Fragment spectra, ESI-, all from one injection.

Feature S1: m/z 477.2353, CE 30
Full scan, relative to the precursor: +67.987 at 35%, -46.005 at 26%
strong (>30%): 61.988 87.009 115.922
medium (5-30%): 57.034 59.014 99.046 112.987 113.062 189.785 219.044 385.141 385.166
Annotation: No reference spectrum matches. Formula: undetermined. Low-mass fragments fit 87.009 C3H3O3-, 59.014 C2H3O2-, 57.034 C3H5O-. tR 8.1 min.

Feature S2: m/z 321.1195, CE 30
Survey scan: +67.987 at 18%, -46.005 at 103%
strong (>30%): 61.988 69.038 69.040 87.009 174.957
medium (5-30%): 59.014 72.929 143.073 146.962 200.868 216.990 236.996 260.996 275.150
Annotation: Best ion formula, uncertain: C13H21O9-. This ion alone may not settle the call. Some main peaks are unassigned, so the spectrum may be mixed. tR 7.3 min.

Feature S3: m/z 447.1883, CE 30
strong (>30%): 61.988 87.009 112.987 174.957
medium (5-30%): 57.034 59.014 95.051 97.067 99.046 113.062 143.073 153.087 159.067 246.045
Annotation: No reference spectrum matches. Formula: undetermined. Low-mass fragments fit 87.009 C3H3O3-, 59.014 C2H3O2-, 57.034 C3H5O-. The spectrum may be mixed. tR 9.1 min.

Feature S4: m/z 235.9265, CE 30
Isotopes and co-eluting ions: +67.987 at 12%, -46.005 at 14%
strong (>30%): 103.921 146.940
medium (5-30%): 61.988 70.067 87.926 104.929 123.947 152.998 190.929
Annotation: Reads as inorganic or metal-containing ion. tR 9.7 min.

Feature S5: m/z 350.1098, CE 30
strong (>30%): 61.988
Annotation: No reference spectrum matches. Formula candidates: C13H20NO10- (score 0.53, explains 51%). tR 8.5 min.

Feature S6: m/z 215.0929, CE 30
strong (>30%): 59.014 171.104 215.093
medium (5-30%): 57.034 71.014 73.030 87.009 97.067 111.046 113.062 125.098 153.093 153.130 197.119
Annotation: Best ion formula, uncertain: C10H15O5-. The spectrum may be mixed. tR 7.9 min.
Assigned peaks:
57.034 C3H5O-
59.014 C2H3O2-
71.014 C3H3O2-
73.030 C3H5O2-
87.009 C3H3O3-
97.067 C6H9O-
111.046 C6H7O2-
125.098 C8H13O-
153.093 C9H13O2-
171.104 C9H15O3-
215.093 C10H15O5- (precursor)

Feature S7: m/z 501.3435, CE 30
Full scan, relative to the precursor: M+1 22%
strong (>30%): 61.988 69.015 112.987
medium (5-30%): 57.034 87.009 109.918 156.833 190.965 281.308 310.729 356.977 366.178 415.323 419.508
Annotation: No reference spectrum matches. Formula: undetermined. Low-mass fragments fit 87.009 C3H3O3-, 57.034 C3H5O-. tR 7.8 min.

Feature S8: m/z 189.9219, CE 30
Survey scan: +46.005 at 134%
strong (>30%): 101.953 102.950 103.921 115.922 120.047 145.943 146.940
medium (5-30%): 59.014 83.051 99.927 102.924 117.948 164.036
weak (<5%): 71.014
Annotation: Reads as inorganic or metal-containing ion. tR 6.2 min.

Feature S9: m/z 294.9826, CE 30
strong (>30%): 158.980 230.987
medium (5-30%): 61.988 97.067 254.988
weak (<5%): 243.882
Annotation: Reads as inorganic or metal-containing ion. tR 8.3 min.

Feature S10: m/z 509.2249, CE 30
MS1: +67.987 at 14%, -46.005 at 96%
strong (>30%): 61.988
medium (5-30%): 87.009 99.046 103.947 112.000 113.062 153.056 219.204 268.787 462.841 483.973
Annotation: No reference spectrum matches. Formula: undetermined. Low-mass fragments fit 153.056 C8H9O3-, 87.009 C3H3O3-. tR 7.4 min.

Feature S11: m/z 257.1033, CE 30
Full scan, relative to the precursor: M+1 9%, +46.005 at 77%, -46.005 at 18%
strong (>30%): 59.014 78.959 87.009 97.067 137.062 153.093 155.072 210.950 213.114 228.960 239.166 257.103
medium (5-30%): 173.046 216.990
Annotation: Best ion formula, uncertain: C12H17O6-. This ion alone may not settle the call. tR 8.6 min.
Assigned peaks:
59.014 C2H3O2-
87.009 C3H3O3-
97.067 C6H9O-
137.062 C8H9O2-
153.093 C9H13O2-
155.072 C8H11O3-
173.046 C7H9O5-
213.114 C11H17O4-
257.103 C12H17O6- (precursor)

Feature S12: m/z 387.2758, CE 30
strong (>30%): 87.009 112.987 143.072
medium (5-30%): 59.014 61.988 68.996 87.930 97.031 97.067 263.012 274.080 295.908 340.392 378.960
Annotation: Best ion formula, uncertain: C21H39O6-. The spectrum may be mixed. tR 6.0 min.

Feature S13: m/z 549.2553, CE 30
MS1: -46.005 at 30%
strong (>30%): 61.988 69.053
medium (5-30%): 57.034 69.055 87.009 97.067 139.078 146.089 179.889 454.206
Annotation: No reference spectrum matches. Formula: undetermined. Low-mass fragments fit 87.009 C3H3O3-, 57.034 C3H5O-. tR 10.7 min.

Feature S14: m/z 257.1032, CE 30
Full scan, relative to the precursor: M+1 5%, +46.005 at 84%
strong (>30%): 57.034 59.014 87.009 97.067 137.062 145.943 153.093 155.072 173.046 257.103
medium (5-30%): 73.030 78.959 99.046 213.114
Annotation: Best ion formula, uncertain: C12H17O6-. This spectrum alone may not be enough to confirm it. tR 6.5 min.
Assigned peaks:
57.034 C3H5O-
59.014 C2H3O2-
73.030 C3H5O2-
87.009 C3H3O3-
97.067 C6H9O-
99.046 C5H7O2-
137.062 C8H9O2-
153.093 C9H13O2-
155.072 C8H11O3-
173.046 C7H9O5-
213.114 C11H17O4-
257.103 C12H17O6- (precursor)

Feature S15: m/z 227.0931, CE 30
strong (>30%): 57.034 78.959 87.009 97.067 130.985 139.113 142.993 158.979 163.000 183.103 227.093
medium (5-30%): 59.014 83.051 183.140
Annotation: Best ion formula, uncertain: C11H15O5-. This ion alone may not settle the call. The spectrum may be mixed. tR 6.2 min.

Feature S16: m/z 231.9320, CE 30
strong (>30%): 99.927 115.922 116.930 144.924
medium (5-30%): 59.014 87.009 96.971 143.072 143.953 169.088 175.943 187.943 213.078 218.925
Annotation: Reads as inorganic or metal-containing ion. tR 6.2 min.

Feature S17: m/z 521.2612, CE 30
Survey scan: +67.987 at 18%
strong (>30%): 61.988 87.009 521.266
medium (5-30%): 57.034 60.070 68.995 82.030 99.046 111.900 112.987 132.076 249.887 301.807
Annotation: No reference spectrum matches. Formula: undetermined. Low-mass fragments fit 87.009 C3H3O3-, 82.030 C4H4NO-, 57.034 C3H5O-. tR 7.5 min.

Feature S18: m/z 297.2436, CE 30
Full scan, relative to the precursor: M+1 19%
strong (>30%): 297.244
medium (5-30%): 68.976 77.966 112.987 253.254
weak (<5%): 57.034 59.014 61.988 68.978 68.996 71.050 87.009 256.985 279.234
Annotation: Composition C18H33O3-; not identified further. tR 7.5 min.

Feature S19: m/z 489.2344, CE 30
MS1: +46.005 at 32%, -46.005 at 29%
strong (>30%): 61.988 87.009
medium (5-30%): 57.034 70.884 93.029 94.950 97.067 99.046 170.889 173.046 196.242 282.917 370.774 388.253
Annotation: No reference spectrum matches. Formula: undetermined. Low-mass fragments fit 87.009 C3H3O3-, 57.034 C3H5O-. tR 10.7 min.

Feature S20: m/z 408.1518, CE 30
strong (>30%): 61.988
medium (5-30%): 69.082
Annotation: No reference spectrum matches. Formula candidates: C16H26NO11- (score 0.50, explains 44%). tR 7.6 min.

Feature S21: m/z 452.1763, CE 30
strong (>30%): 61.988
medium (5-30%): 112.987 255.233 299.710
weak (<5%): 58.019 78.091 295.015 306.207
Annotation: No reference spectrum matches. Formula candidates: C22H32NO5P2- (score 0.08, explains 57%). tR 5.7 min.

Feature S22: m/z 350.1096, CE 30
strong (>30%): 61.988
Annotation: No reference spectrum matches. Formula candidates: C13H20NO10- (score 0.69, explains 45%). tR 7.5 min.

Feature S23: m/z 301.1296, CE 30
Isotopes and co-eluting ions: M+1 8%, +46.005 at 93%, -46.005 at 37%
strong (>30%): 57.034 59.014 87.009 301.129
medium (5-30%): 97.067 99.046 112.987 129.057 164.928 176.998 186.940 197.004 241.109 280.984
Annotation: Best ion formula, uncertain: C14H21O7-. tR 9.0 min.
Assigned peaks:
57.034 C3H5O-
59.014 C2H3O2-
87.009 C3H3O3-
99.046 C5H7O2-
241.109 C12H17O5-
301.129 C14H21O7- (precursor)

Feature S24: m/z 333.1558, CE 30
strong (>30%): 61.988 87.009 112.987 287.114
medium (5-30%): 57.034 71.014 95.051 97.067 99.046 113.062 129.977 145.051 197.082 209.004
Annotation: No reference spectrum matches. Formula: undetermined. Losses from the precursor: C2H6O to 287.114. Low-mass fragments fit 95.051 C6H7O-, 87.009 C3H3O3-, 71.014 C3H3O2-, 57.034 C3H5O-. The spectrum may be mixed. tR 6.0 min.

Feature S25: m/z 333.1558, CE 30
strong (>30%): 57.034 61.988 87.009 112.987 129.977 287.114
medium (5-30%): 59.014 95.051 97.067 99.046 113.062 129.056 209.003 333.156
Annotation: Best ion formula, uncertain: C15H25O8-. This spectrum alone may not be enough to confirm it. The spectrum may be mixed. tR 8.6 min.

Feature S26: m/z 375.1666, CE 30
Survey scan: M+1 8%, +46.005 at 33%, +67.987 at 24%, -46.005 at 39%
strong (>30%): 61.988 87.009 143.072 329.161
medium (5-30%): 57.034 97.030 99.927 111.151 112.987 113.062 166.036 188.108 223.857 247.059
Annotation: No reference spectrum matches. Formula candidates: C18H23N4O5- (score 0.12, explains 65%). Losses from the precursor: CH2O2 to 329.161. Low-mass fragments fit 143.072 C7H11O3-, 87.009 C3H3O3-, 57.034 C3H5O-. tR 6.8 min.

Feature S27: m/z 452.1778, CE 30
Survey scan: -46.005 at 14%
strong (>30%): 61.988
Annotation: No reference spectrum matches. Formula candidates: C18H30NO12- (score 0.76, explains 52%). tR 10.1 min.

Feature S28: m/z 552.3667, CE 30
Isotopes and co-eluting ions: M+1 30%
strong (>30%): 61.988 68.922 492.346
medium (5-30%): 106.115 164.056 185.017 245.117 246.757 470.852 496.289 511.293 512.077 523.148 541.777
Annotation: Best ion formula, uncertain: C27H55NO8P-. tR 8.9 min.
Assigned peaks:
164.056 C5H10NO5-
245.117 C8H22O6P-
492.346 C25H51NO6P-

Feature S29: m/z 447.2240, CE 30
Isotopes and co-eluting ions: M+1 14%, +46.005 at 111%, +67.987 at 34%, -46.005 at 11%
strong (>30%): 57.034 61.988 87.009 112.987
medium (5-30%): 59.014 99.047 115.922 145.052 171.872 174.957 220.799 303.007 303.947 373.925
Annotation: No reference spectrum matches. Formula: undetermined. Low-mass fragments fit 145.052 C7H5N4-, 87.009 C3H3O3-, 59.014 C2H3O2-, 57.034 C3H5O-. tR 10.1 min.

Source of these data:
Source: Homo sapiens
Mass spectrometer: Thermo Q Exactive Orbitrap
Run details: strain: MiaPaCa-2; extract: methanol/MTBE/water lipid extraction (upper MTBE phase); material: pancreatic cancer cells; chromatography: Reversed phase; Cadenza CD-C18 HPLC column (3.0 μm) 2.0 mm i.d. x 150 mm length (Imtakt, CD025)
Study: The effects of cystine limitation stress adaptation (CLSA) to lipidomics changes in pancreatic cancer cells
